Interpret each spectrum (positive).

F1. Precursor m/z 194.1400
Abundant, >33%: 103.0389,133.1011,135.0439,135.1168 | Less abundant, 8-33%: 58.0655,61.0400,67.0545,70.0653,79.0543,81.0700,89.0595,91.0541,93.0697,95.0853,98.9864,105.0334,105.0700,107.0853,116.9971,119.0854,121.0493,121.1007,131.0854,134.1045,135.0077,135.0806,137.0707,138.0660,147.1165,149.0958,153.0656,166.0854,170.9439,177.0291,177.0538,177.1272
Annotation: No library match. Formula: undetermined. By mass alone: 149.0958 C10H13O+, 147.1165 C11H15+, 137.0707 C7H9N2O+, 135.1168 C10H15+, 135.0806 C9H11O+, 133.1011 C10H13+, 121.1007 C9H13+, 119.0854 C9H11+, 89.0595 C4H9O2+, 58.0655 C3H8N+. RT = 3.1 min

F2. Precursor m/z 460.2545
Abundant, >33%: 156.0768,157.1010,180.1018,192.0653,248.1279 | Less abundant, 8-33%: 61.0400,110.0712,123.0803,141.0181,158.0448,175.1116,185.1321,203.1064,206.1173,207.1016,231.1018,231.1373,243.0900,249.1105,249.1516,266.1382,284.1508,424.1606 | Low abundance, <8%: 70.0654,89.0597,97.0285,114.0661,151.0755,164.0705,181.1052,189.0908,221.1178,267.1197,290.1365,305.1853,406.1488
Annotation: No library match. Candidate ion formulas, none certain: C23H34N5O5+ 0.23. By mass alone: 158.0448 C6H8NO4+, 157.1010 C12H13+, 156.0768 C6H10N3O2+, 123.0803 C8H11O+, 114.0661 C4H8N3O+, 110.0712 C5H8N3+, 97.0285 C5H5O2+, 89.0597 C4H9O2+, 70.0654 C4H8N+. Often a marker: 110.0712 (histidine immonium); isomers are possible. RT = 3.1 min

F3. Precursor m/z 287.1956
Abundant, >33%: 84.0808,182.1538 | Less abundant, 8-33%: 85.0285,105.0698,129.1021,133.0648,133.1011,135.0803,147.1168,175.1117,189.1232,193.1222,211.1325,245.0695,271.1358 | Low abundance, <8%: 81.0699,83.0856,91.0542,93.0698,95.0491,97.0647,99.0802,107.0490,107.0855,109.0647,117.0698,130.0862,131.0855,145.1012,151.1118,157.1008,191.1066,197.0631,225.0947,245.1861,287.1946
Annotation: C14H27N2O4+; most likely C14H26N2O4 as [M+H]+. No structure assigned. A better scan would help confirm this. (p = 0.79). RT = 3.2 min.
Candidates for C14H26N2O4 [M+H]+, with the chance of each: CCCCCC(=O)NCCCCC(NC(C)=O)C(=O)O (in silico): 0.16; not listed: 0.84
Peaks: m/z 81.0699 C6H9+; m/z 83.0856 C6H11+; m/z 84.0808 C5H10N+; m/z 85.0285 C4H5O2+; m/z 91.0542 C7H7+; m/z 93.0698 C7H9+; m/z 95.0491 C6H7O+; m/z 97.0647 C6H9O+; m/z 99.0802 C6H11O+; m/z 105.0698 C8H9+; m/z 107.0490 C7H7O+; m/z 107.0855 C8H11+; m/z 109.0647 C7H9O+; m/z 117.0698 C9H9+; m/z 129.1021 C6H13N2O+; m/z 130.0862 C6H12NO2+; m/z 131.0855 C10H11+; m/z 133.0648 C9H9O+; m/z 133.1011 C10H13+; m/z 135.0803 C9H11O+; m/z 145.1012 C11H13+; m/z 147.1168 C11H15+; m/z 151.1118 C10H15O+; m/z 157.1008 C12H13+; m/z 175.1117 C12H15O+; m/z 182.1538 C11H20NO+; m/z 189.1232 C8H17N2O3+ loss of C6H10O; m/z 191.1066 C12H15O2+ loss of C2H12N2O2; m/z 193.1222 C12H17O2+ loss of C2H10N2O2; m/z 211.1325 C12H19O3+ loss of C2H8N2O; m/z 245.1861 C12H25N2O3+ loss of C2H2O; m/z 287.1946 C14H27N2O4+ precursor

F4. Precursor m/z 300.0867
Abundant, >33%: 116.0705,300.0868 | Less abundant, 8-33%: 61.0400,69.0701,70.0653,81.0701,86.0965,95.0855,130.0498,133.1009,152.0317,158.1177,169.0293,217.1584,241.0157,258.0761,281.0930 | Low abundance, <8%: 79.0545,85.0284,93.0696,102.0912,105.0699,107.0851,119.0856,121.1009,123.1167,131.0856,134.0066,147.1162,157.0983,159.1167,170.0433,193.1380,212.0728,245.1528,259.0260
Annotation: C11H19NNaO5S+; most likely C11H19NO5S as [M+Na]+. No structure assigned. Likely class: Carboxylic acids and derivatives. Another ion of the same compound would help confirm this. (p = 0.89). RT = 3.0 min.
Peaks: m/z 69.0701 C5H9+; m/z 70.0653 C4H8N+; m/z 79.0545 C6H7+; m/z 81.0701 C6H9+; m/z 85.0284 C4H5O2+; m/z 86.0965 C5H12N+; m/z 93.0696 C7H9+; m/z 95.0855 C7H11+; m/z 102.0912 C5H12NO+; m/z 105.0699 C8H9+; m/z 107.0851 C8H11+; m/z 116.0705 C5H10NO2+; m/z 119.0856 C9H11+; m/z 121.1009 C9H13+; m/z 123.1167 C9H15+; m/z 130.0498 C5H8NO3+; m/z 131.0856 C10H11+; m/z 133.1009 C10H13+; m/z 147.1162 C11H15+; m/z 152.0317 C5H7NNaO3+; m/z 158.1177 C8H16NO2+; m/z 169.0293 C6H10NaO2S+; m/z 170.0433 C5H9NNaO4+; m/z 258.0761 C9H17NNaO4S+ loss of C2H2O; m/z 300.0868 C11H19NNaO5S+ precursor

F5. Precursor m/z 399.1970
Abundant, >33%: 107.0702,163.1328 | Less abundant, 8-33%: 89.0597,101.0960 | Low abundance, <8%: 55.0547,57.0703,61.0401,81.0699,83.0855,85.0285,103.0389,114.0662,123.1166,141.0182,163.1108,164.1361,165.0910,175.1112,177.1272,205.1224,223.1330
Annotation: Tentative composition C15H31N2O10+. Another ion of the same compound would help confirm this. (p = 0.86). RT = 2.7 min.
Peaks: m/z 55.0547 C4H7+; m/z 57.0703 C4H9+; m/z 89.0597 C4H9O2+; m/z 101.0960 C6H13O+; m/z 103.0389 C4H7O3+; m/z 107.0702 C4H11O3+; m/z 141.0182 C6H5O4+; m/z 163.1328 C8H19O3+; m/z 205.1224 C13H17O2+

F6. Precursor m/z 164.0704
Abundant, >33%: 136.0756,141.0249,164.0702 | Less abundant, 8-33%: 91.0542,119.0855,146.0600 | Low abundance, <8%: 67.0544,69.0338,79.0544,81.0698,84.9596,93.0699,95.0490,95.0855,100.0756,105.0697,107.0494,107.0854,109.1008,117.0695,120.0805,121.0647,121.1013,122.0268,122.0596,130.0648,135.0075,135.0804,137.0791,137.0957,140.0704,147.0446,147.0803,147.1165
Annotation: C9H10NO2+; most likely C9H9NO2 as [M+H]+. No structure assigned. (p = 0.77). RT = 3.1 min.
Peaks: m/z 69.0338 C4H5O+ loss of C5H5NO; m/z 79.0544 C6H7+ loss of C3H3NO2; m/z 91.0542 C7H7+ loss of C2H3NO2; m/z 93.0699 C7H9+ loss of C2HNO2; m/z 105.0697 C8H9+ loss of CHNO2; m/z 107.0494 C7H7O+ loss of C2H3NO; m/z 136.0756 C8H10NO+ loss of CO; m/z 146.0600 C9H8NO+ loss of H2O; m/z 164.0702 C9H10NO2+ precursor

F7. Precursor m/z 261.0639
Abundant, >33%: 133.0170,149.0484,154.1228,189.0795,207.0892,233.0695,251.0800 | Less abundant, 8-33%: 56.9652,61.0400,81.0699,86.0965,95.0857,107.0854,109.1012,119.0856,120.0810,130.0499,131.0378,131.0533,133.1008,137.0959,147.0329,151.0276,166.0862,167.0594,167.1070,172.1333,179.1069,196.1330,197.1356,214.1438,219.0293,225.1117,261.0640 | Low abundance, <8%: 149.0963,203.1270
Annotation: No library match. Formula: undetermined. Losses from the precursor: CO to 233.0695. By mass alone: 130.0499 C5H8NO3+, 120.0810 C8H10N+, 109.1012 C8H13+, 107.0854 C8H11+, 95.0857 C7H11+, 86.0965 C5H12N+, 81.0699 C6H9+. Often a marker: 120.0810 (phenylalanine immonium); isomers are possible. RT = 3.0 min

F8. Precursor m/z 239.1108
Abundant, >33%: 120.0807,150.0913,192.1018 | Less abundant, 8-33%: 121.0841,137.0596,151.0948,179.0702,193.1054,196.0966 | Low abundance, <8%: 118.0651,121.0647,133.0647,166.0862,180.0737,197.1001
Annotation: [M+H]+ of C12H15NO4; a weak lead is N-Acetyl-O-methyltyrosine, COc1ccc(CC(NC(C)=O)C(=O)O)cc1 or something close to it. Likely class: Carboxylic acids and derivatives. What was isolated is the M+1 isotope of that ion. (p = 0.54). RT = 2.8 min

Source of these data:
Organism or sample type: Homo sapiens
MS platform: Q Exactive
Preparation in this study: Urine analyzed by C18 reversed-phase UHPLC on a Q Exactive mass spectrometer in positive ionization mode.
Method: C18 RP-UHPLC positive mode, Q Exactive
Material: urine
Clinical group: type 1 diabetes
Dataset: SEED Grants - - Urine
MassIVE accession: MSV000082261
